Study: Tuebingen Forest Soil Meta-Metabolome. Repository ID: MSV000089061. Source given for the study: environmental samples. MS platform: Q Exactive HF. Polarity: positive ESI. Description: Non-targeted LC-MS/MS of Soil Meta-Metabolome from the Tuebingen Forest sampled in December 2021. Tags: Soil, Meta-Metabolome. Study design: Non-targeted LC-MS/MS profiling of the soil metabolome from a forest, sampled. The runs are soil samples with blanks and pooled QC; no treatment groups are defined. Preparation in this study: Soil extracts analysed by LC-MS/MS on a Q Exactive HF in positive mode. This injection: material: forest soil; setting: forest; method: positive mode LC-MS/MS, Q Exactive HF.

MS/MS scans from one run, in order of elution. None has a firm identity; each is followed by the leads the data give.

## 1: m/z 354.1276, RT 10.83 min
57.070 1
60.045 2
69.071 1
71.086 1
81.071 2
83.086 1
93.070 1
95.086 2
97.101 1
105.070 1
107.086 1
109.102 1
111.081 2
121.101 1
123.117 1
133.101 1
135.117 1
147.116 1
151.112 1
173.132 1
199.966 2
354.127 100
By mass alone: 151.112 C10H15O+, 111.081 C7H11O+, 109.102 C8H13+, 107.086 C8H11+, 105.070 C8H9+, 97.101 C7H13+, 95.086 C7H11+, 93.070 C7H9+, 83.086 C6H11+, 71.086 C5H11+.

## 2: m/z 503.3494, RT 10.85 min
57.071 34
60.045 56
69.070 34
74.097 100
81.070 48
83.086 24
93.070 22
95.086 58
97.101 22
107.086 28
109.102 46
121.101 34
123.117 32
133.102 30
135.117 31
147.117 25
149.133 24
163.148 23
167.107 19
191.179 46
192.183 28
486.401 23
By mass alone: 163.148 C12H19+, 109.102 C8H13+, 107.086 C8H11+, 97.101 C7H13+, 95.086 C7H11+, 93.070 C7H9+, 83.086 C6H11+, 81.070 C6H9+, 74.097 C4H12N+.

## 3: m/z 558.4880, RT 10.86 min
57.071 12 C4H9+
67.055 4 C5H7+
74.097 100 C4H12N+
75.100 5
81.070 15 C6H9+
95.050 6 C6H7O+
95.086 7 C7H11+
109.065 6 C7H9O+
109.101 6 C8H13+
123.117 17
151.112 18 C10H15O+
191.179 4 C14H23+
375.253 13
Best ion formula, uncertain: C36H64NO3+. Confidence 0.51.

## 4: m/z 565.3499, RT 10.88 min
57.071 7 C4H9+
67.055 15 C5H7+
81.070 59 C6H9+
95.050 29 C6H7O+
95.086 12 C7H11+
109.065 28 C7H9O+
109.101 15 C8H13+
123.117 72
124.120 7
151.112 100 C10H15O+
152.115 11
375.252 96 C23H35O4+
376.256 27
377.259 4
565.346 13 precursor
C33H50NaO6+; most likely C33H50O6 as [M+Na]+. No structure assigned. Another ion of the same compound would help confirm this. Confidence 0.83.

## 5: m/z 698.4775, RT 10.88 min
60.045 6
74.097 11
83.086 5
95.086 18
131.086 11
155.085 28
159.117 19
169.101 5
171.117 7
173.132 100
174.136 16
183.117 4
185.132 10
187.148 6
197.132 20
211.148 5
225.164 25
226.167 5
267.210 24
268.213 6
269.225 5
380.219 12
By mass alone: 155.085 C12H11+, 95.086 C7H11+.

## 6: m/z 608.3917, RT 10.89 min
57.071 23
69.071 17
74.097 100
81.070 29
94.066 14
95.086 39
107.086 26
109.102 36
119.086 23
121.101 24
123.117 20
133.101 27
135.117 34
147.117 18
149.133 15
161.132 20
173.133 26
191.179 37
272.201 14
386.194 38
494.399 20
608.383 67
By mass alone: 119.086 C9H11+, 109.102 C8H13+, 107.086 C8H11+, 95.086 C7H11+, 94.066 C6H8N+.

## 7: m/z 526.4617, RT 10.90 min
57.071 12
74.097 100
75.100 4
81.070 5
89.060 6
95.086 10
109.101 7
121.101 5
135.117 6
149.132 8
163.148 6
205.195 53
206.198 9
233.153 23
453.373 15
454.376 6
By mass alone: 163.148 C12H19+, 109.101 C8H13+, 95.086 C7H11+, 89.060 C4H9O2+.

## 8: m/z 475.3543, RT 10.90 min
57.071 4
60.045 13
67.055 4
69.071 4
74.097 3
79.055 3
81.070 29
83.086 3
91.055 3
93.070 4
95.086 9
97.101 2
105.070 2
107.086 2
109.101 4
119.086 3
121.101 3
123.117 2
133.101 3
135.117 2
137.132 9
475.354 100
By mass alone: 137.132 C10H17+, 119.086 C9H11+, 109.101 C8H13+, 107.086 C8H11+, 105.070 C8H9+, 97.101 C7H13+, 95.086 C7H11+, 93.070 C7H9+, 91.055 C7H7+, 83.086 C6H11+, 81.070 C6H9+, 79.055 C6H7+, 74.097 C4H12N+.

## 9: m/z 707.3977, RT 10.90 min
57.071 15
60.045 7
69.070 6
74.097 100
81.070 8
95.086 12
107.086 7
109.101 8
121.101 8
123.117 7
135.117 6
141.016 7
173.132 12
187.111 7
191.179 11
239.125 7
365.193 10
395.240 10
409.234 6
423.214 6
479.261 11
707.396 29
By mass alone: 109.101 C8H13+, 107.086 C8H11+, 95.086 C7H11+, 81.070 C6H9+.

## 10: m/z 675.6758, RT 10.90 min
57.071 18 C4H9+
60.045 21 C2H6NO+
69.071 14 C5H9+
74.097 100 C4H12N+
81.070 16 C6H9+
83.086 8 C6H11+
95.086 13 C7H11+
107.086 8 C8H11+
109.101 13 C8H13+
121.101 9
123.117 26
133.101 8
147.117 8
151.112 27 C10H15O+
153.128 9 C10H17O+
173.133 9
191.179 13 C14H23+
253.195 17 C19H25+
254.198 11
338.342 8 C22H44NO+
375.254 10
377.269 18
C44H87N2O2+; most likely C22H43NO as [2M+H]+. No structure assigned. Another ion of the same compound would help confirm this. Confidence 0.71.

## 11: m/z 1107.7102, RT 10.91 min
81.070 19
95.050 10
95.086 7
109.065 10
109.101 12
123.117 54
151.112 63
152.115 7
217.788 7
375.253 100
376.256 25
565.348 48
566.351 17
By mass alone: 151.112 C10H15O+, 109.101 C8H13+, 109.065 C7H9O+, 95.086 C7H11+, 95.050 C6H7O+, 81.070 C6H9+.

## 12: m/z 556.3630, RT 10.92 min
57.071 16 C4H9+
69.070 11 C5H9+
74.097 100 C4H12N+
81.070 33 C6H9+
89.060 9
93.070 19 C7H9+
95.086 20 C7H11+
107.086 11 C8H11+
109.101 15 C8H13+
119.086 9 C9H11+
121.101 16
123.117 16
133.101 10
135.117 11
149.096 26 C10H13O+
149.132 9
151.112 19 C10H15O+
163.148 9 C12H19+
173.132 12
191.179 18 C14H23+
373.237 12 C23H33O4+
375.253 11 C23H35O4+
Best ion formula, uncertain: C33H50NO6+. Confidence 0.58.

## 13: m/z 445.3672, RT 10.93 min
57.071 9 C4H9+
69.070 5 C5H9+
71.086 8 C5H11+
81.034 4 C5H5O+
81.070 4 C6H9+
85.102 3 C6H13+
93.070 3 C7H9+
95.086 5 C7H11+
109.101 4 C8H13+
133.101 3
137.059 4 C8H9O2+
151.075 7 C9H11O2+
165.091 5 C10H13O2+
177.091 4 C11H13O2+
179.070 9 C10H11O3+
193.086 22 C11H13O3+
207.101 17 C12H15O3+
221.117 16 C13H17O3+
235.133 14 C14H19O3+
249.148 12 C15H21O3+
263.163 7 C16H23O3+
445.368 100 precursor
Best ion formula, uncertain: C29H49O3+. Confidence 0.81.

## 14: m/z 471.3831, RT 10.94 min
57.071 11 C4H9+
69.071 9 C5H9+
74.097 16
81.070 15 C6H9+
93.070 12 C7H9+
95.086 19 C7H11+
107.086 18 C8H11+
109.101 15 C8H13+
121.101 17
123.117 9
133.101 11
135.117 31
149.132 15
161.132 12
163.148 12 C12H19+
191.179 10 C14H23+
372.269 9
386.284 100
387.290 58 C25H39O3+ loss of C6H12
388.294 11
400.298 8
439.356 15 C30H47O2+ loss of CH4O
C31H51O3+; most likely C31H50O3 as [M+H]+. No structure assigned. Confidence 0.84.

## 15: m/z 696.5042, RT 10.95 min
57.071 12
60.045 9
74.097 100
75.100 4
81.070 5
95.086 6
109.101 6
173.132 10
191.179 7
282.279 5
By mass alone: 109.101 C8H13+, 95.086 C7H11+, 74.097 C4H12N+.

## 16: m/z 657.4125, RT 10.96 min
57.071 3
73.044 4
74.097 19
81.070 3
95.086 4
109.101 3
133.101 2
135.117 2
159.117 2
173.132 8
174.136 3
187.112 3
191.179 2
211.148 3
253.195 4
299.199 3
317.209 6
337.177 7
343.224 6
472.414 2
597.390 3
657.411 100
By mass alone: 109.101 C8H13+, 95.086 C7H11+, 81.070 C6H9+, 74.097 C4H12N+.

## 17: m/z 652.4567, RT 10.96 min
74.097 36 C4H12N+
95.086 17 C7H11+
109.101 13 C8H13+
119.086 11 C9H11+
121.101 10
123.117 8
131.086 14
133.101 8
135.117 14
159.117 12
173.132 80
185.132 9
187.112 66 C13H15O+
189.164 12 C14H21+
191.179 100 C14H23+
192.183 17
215.179 12 C16H23+
243.211 9 C18H27+
285.221 13 C20H29O+
303.232 44 C20H31O2+
304.235 11
315.195 19 C20H27O3+
Best ion formula, uncertain: C40H62NO6+. Likely class: Prenol lipids. Confidence 0.59.

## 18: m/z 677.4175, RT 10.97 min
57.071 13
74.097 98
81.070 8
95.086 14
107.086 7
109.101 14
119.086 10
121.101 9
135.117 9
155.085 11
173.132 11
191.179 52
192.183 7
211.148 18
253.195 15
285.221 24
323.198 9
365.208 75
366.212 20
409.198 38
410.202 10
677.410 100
By mass alone: 155.085 C12H11+, 119.086 C9H11+, 109.101 C8H13+, 107.086 C8H11+, 95.086 C7H11+, 74.097 C4H12N+.

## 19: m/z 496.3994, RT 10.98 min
57.071 59 C4H9+
69.070 100 C5H9+
71.086 63 C5H11+
72.081 49 C4H10N+
74.097 48 C4H12N+
81.070 52 C6H9+
83.086 54 C6H11+
95.086 97 C7H11+
97.102 41 C7H13+
107.086 47 C8H11+
109.101 74 C8H13+
111.117 43 C8H15+
121.101 63
123.117 72
135.117 56
137.133 35 C10H17+
149.133 32
151.148 28 C11H19+
163.148 50 C12H19+
191.179 38 C14H23+
432.383 27 C28H50NO2+ loss of CH2O2 + H2O
478.388 43
C29H54NO5+; most likely C29H53NO5 as [M+H]+. No structure assigned. Confidence 0.89.

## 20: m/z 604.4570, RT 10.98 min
57.071 13 C4H9+
69.070 4 C5H9+
74.097 100
75.100 5
81.070 9 C6H9+
93.070 5 C7H9+
95.086 15 C7H11+
107.086 6 C8H11+
109.101 11 C8H13+
119.086 5 C9H11+
121.101 8
123.117 6
133.101 7
135.117 9
145.101 5
147.117 5
149.132 5
151.039 9 C8H7O3+
159.117 4
173.133 10
191.179 28 C14H23+
299.200 4 C20H27O2+
Best ion formula, uncertain: C36H62NO6+. Confidence 0.85.

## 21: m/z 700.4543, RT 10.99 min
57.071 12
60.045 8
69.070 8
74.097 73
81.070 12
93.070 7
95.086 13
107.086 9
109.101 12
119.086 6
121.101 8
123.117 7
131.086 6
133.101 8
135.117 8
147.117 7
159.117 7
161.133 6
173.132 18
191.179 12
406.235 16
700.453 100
By mass alone: 119.086 C9H11+, 109.101 C8H13+, 107.086 C8H11+, 95.086 C7H11+, 93.070 C7H9+, 81.070 C6H9+.

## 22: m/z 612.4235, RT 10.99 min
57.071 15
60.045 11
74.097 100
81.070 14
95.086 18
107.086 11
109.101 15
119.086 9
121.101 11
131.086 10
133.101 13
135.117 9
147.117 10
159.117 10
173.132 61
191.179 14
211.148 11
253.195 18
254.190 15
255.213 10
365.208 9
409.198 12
By mass alone: 119.086 C9H11+, 109.101 C8H13+, 107.086 C8H11+, 95.086 C7H11+, 81.070 C6H9+.
